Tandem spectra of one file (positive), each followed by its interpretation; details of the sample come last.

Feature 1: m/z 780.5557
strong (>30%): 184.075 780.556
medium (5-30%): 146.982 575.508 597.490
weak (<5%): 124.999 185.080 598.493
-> Tentative composition C42H80NNaO8P+. Class: Glycerophospholipids. Confidence 0.62. Retention 606 s.
Fragment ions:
  146.982 C2H5NaO4P+
  597.490 C39H65O4+
  780.556 precursor

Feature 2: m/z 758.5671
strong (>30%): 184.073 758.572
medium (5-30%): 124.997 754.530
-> Likely the lipid PC 34:2 (C42H80NO8P, [M+H]+). Confidence 0.82. Retention 497 s.

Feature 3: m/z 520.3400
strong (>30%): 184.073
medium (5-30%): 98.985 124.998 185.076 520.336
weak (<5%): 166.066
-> Likely the lipid LPC 18:2 (C26H50NO7P, [M+H]+). Confidence 0.83. Retention 442 s.
Fragment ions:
  98.985 H4O4P+
  520.336 precursor

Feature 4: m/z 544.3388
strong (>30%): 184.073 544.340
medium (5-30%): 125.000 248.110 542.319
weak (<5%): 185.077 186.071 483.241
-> Tentatively the lipid LPC 20:4 (C28H50NO7P, [M+H]+). Confidence 0.52. Retention 445 s.

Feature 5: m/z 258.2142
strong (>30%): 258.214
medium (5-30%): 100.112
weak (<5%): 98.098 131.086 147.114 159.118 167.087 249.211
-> No confident match or formula. Retention 241 s.

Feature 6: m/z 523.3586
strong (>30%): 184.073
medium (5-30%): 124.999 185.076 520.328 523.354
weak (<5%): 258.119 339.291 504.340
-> Ion formula C26H53NO7P+; adduct and structure open. Class: Glycerophospholipids. The selected precursor is its M+1 isotope peak. Confidence 0.94. Retention 468 s.

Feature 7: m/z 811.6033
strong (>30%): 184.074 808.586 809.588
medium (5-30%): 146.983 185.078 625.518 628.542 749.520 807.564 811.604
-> Likely the lipid PC 38:4 (C46H84NO8P, [M+H]+). The selected precursor is its M+1 isotope peak. Confidence 0.73. Retention 589 s.

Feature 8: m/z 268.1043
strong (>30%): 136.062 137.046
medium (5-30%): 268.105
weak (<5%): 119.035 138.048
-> Likely Adenosine, Nc1ncnc2c1ncn2C1OC(CO)C(O)C1O (C10H13N5O4, [M+H]+). Class: Purine nucleosides. Confidence 0.83. Retention 33 s.
Fragment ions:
  136.062 C5H6N5+ protonated adenine
  137.046 C5H5N4O+
  268.105 precursor
Ranked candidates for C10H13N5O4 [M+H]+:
  0.83 Adenosine, Nc1ncnc2c1ncn2C1OC(CO)C(O)C1O
  0.17 not listed

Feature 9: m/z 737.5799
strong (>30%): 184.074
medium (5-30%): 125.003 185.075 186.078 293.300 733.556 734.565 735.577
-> Tentative composition C39H82N2O8P+. Another ion of the same compound would help confirm this. Confidence 0.60. Retention 587 s.

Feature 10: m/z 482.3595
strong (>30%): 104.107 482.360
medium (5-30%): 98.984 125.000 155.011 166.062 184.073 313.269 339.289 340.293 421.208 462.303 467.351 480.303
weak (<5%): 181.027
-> Likely the lipid LPC O-16:0 (C24H52NO6P, [M+H]+). Confidence 0.72. Retention 475 s.
Fragment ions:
  98.984 H4O4P+
  104.107 C5H14NO+
  166.062 C5H13NO3P+
  339.289 C21H39O3+
  482.360 precursor

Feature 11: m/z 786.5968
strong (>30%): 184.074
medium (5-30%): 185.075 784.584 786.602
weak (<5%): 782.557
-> Ion formula C44H85NO8P+; adduct and structure open. Class: Glycerophospholipids. A better scan would help confirm this. Confidence 0.93. Retention 578 s.

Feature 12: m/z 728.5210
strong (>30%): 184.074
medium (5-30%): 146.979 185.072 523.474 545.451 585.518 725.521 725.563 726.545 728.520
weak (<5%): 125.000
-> C40H75NO8P+; most likely C40H74NO8P as [M+H]+. No structure assigned. Class: Glycerophospholipids. Confidence 0.90. Retention 592 s.

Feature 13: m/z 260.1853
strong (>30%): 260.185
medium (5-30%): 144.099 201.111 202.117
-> Tentative composition C13H26NO4+. A better scan would help confirm this. Confidence 0.88. Retention 226 s.
Fragment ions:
  201.111 C10H17O4+ (loss of C3H9N)
  260.185 precursor

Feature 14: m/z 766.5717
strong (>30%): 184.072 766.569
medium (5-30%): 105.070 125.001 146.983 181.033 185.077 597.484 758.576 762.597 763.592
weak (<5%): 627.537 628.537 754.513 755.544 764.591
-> Tentative composition C44H81NO7P+. Class: Glycerophospholipids. Confidence 0.87. Retention 584 s.
Fragment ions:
  105.070 C8H9+
  146.983 C4H4O4P+
  628.537 C37H75NO4P+
  766.569 precursor

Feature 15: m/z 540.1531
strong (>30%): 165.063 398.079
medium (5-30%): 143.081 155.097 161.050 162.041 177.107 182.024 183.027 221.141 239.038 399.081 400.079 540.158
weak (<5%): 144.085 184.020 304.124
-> Likely piperacillin, CCN1CCN(C(=O)NC(C(=O)NC2C(=O)N3C2SC(C)(C)C3C(=O)O)c2ccccc2)C(=O)C1=O or a close isomer (C23H27N5O7S, [M+Na]+). Class: Carboxylic acids and derivatives. Confidence 0.85. Retention 300 s.
Fragment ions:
  177.107 C7H17N2OS+
Ranked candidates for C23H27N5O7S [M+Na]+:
  0.85 piperacillin, CCN1CCN(C(=O)NC(C(=O)NC2C(=O)N3C2SC(C)(C)C3C(=O)O)c2ccccc2)C(=O)C1=O
  0.15 not listed

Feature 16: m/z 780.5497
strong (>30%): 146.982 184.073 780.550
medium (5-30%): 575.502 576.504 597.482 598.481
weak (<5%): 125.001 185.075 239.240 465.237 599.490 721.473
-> Tentative composition C42H80NNaO8P+. Class: Glycerophospholipids. Confidence 0.62. Retention 575 s.
Fragment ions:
  146.982 C2H5NaO4P+
  465.237 C23H39NaO6P+
  721.473 C39H71NaO8P+ (loss of C3H9N)
  780.550 precursor

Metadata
Sample origin: Homo sapiens
Mass spectrometer: maXis
Preparation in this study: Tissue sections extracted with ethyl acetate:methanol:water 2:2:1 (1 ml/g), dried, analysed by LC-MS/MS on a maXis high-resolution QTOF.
Sample: clinical group: cystic fibrosis; extract: ethyl acetate:methanol:water 2:2:1; material: lung tissue
Dataset: Cystic Fibrosis Human lung tissue
